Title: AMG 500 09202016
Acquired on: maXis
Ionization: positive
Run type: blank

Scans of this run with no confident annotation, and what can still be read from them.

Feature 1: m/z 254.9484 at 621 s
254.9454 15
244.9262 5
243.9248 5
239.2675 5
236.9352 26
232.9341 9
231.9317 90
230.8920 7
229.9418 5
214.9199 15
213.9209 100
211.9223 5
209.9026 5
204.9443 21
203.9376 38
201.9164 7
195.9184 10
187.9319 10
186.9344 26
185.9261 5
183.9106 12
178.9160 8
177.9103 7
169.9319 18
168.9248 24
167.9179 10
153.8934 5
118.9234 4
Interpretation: Reads as inorganic or metal-containing ion. Estimated probability 0.80.

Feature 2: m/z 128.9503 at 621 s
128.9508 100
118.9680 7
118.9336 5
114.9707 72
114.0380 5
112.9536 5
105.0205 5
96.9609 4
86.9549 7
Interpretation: Likely iron adduct ion: FeC2H3NO2+. Estimated probability 0.96.

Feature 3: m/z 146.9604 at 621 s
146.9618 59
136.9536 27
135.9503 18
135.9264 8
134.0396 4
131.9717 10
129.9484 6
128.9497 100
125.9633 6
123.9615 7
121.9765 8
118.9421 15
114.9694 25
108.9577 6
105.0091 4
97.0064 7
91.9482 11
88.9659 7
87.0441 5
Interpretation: Reads as inorganic or metal-containing ion. Estimated probability 0.80.

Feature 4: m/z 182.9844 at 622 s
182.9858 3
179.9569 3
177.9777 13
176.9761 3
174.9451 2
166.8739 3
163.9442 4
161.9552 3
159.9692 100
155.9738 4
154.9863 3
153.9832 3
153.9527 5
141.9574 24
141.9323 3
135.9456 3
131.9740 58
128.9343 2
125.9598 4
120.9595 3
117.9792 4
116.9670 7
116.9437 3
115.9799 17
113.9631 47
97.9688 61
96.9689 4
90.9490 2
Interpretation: Reads as inorganic or metal-containing ion. Estimated probability 0.80.

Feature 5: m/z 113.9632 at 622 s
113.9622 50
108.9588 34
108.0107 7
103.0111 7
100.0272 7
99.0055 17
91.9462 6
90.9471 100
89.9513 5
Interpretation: Reads as inorganic or metal-containing ion. Estimated probability 0.80.

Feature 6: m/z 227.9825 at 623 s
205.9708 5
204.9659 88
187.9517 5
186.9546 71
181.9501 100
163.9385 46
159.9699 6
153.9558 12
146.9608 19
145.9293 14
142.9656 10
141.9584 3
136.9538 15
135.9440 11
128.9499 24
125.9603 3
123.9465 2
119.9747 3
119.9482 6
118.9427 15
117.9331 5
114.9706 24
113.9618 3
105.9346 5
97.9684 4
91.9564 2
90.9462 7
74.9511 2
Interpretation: Reads as inorganic or metal-containing ion. Estimated probability 0.80.

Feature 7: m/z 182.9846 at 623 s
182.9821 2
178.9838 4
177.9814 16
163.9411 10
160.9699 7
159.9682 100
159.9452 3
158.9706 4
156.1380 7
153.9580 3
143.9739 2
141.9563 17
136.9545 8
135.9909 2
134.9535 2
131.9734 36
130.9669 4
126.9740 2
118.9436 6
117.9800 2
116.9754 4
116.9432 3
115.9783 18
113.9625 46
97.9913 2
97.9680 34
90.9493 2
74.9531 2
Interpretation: Reads as inorganic or metal-containing ion. Estimated probability 0.80.

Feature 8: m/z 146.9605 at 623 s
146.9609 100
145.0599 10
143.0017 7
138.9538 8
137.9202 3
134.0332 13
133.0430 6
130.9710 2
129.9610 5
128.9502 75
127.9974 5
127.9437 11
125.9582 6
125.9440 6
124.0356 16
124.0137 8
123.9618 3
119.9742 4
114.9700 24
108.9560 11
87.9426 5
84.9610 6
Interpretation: Reads as inorganic or metal-containing ion. A better scan would help confirm this. Estimated probability 0.77.

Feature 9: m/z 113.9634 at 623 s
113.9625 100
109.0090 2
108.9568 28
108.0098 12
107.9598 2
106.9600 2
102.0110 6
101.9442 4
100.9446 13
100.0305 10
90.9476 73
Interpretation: Reads as inorganic or metal-containing ion. Estimated probability 0.80.

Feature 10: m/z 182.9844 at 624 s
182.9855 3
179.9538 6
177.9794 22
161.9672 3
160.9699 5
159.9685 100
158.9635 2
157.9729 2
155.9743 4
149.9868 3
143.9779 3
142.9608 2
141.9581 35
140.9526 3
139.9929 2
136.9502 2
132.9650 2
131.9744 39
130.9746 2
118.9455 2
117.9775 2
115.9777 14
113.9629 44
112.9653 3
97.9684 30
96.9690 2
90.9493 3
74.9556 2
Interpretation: Reads as inorganic or metal-containing ion. Estimated probability 0.80.

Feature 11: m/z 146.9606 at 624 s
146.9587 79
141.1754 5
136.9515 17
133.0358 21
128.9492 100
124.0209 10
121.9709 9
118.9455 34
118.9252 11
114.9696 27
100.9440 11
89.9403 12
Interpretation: Reads as inorganic or metal-containing ion. Estimated probability 0.80.

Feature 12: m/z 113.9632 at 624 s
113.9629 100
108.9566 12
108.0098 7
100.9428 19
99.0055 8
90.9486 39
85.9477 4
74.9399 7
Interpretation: Reads as inorganic or metal-containing ion. Estimated probability 0.80.

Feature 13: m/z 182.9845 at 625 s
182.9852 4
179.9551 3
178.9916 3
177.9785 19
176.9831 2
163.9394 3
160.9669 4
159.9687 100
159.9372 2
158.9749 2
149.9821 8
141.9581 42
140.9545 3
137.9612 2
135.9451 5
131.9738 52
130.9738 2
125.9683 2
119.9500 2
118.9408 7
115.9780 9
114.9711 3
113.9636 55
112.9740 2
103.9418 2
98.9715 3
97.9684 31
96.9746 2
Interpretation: Reads as inorganic or metal-containing ion. Estimated probability 0.80.

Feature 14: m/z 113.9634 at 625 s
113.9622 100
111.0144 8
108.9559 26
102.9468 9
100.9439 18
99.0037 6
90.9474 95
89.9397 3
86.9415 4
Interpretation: Reads as inorganic or metal-containing ion. Estimated probability 0.80.

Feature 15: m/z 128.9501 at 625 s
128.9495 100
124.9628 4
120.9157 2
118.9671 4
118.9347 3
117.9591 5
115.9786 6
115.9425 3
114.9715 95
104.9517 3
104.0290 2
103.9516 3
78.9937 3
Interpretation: The ion is C2H3Cl2O2+. A better scan would help confirm this.

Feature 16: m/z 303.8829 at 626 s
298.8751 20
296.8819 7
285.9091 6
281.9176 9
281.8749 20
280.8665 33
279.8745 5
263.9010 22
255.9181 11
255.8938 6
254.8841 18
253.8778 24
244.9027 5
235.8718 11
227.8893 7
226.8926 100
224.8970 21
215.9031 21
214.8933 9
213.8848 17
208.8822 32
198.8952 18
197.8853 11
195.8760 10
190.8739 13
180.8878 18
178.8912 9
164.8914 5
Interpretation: Best ion formula, uncertain: C4H5Cl2KNO6S+. A better scan would help confirm this.

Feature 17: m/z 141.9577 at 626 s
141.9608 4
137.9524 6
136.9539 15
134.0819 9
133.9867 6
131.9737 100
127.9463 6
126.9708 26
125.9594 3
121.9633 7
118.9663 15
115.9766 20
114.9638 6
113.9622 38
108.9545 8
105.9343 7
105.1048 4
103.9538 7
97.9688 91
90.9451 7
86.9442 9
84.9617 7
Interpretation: Reads as inorganic or metal-containing ion. Estimated probability 0.80.

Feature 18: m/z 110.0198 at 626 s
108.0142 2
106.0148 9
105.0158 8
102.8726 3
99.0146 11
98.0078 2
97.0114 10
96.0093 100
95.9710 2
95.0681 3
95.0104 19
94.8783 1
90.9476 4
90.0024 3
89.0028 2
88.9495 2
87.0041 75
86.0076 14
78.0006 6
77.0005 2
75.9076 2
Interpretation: Likely magnesium adduct ion: MgC2H7O2Na+. A better scan would help confirm this. Estimated probability 0.78.

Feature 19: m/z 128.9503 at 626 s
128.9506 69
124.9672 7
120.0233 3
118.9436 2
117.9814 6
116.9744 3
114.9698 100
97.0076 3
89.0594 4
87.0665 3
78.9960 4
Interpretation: The ion is C2H3Cl2O2+. A better scan would help confirm this. Much of the strong signal is not assigned to this ion.
